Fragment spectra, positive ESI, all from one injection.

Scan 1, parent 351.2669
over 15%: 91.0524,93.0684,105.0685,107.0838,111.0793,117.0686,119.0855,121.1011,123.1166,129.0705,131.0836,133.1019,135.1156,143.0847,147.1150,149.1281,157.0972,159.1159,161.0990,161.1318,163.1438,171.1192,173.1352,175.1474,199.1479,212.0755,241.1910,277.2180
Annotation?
Best ion formula, uncertain: C25H35O+. tR 349 s.
Annotated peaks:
- m/z 91.0524 C7H7+
- m/z 93.0684 C7H9+
- m/z 105.0685 C8H9+
- m/z 107.0838 C8H11+
- m/z 111.0793 C7H11O+
- m/z 117.0686 C9H9+
- m/z 119.0855 C9H11+
- m/z 121.1011 C9H13+
- m/z 123.1166 C9H15+
- m/z 129.0705 C10H9+
- m/z 131.0836 C10H11+
- m/z 133.1019 C10H13+
- m/z 135.1156 C10H15+
- m/z 143.0847 C11H11+
- m/z 147.1150 C11H15+
- m/z 159.1159 C12H15+
- m/z 161.1318 C12H17+
- m/z 175.1474 C13H19+
- m/z 199.1479 C15H19+

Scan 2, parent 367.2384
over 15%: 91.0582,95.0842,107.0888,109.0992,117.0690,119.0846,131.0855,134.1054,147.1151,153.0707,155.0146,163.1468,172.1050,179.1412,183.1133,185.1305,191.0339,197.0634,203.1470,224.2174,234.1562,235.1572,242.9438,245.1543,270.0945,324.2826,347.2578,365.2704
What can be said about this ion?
Likely formula C23H30N2O2 ([M+H]+, ion C23H31N2O2+). Much of the strong signal is not assigned to this ion. tR 398 s.

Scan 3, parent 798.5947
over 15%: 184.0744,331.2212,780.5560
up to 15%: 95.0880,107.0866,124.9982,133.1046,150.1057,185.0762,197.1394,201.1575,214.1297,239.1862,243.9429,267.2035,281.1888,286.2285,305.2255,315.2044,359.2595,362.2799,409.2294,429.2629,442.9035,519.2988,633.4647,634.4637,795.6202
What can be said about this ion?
Likely formula C45H84NO8P ([M+H]+, ion C45H85NO8P+). tR 507 s.
Annotated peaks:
- m/z 107.0866 C8H11+
- m/z 124.9982 C2H6O4P+
- m/z 359.2595 C23H35O3+

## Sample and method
Organism or sample type: Acropora yongei
Mass spectrometer: maXis
Method: C18 UPLC, positive ESI, maXis Q-TOF
Extract: 70% methanol
Material: coral tissue extract
Data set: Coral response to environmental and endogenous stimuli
